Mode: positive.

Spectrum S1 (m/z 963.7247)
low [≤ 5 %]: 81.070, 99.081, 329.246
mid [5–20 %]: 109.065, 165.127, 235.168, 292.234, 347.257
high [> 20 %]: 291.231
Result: By mass alone: 165.127 C11H17O+, 109.065 C7H9O+. No formula scored well. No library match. Retention time: 9.7 min.

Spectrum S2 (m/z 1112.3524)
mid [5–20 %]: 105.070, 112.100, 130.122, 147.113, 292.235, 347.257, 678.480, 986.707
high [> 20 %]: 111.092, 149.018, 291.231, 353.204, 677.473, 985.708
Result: By mass alone: 147.113 C6H15N2O2+, 111.092 C6H11N2+, 105.070 C8H9+. No formula scored well. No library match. Retention time: 9.8 min.

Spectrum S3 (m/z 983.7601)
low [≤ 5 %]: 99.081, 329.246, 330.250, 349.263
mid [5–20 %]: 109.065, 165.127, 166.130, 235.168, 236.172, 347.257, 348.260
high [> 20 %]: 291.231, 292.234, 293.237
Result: By mass alone: 165.127 C11H17O+, 109.065 C7H9O+. No formula scored well. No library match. Retention time: 9.7 min.

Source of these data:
Mass spectrometer: Q Exactive Plus
Study design: Neuro-2a cells were exposed to the neonicotinoids imidacloprid and acetamiprid at two doses, alongside untreated controls. Non-targeted lipidomics and metabolomics were used to assess changes in cellular profiles.
Sample metadata: run type: pooled QC
Data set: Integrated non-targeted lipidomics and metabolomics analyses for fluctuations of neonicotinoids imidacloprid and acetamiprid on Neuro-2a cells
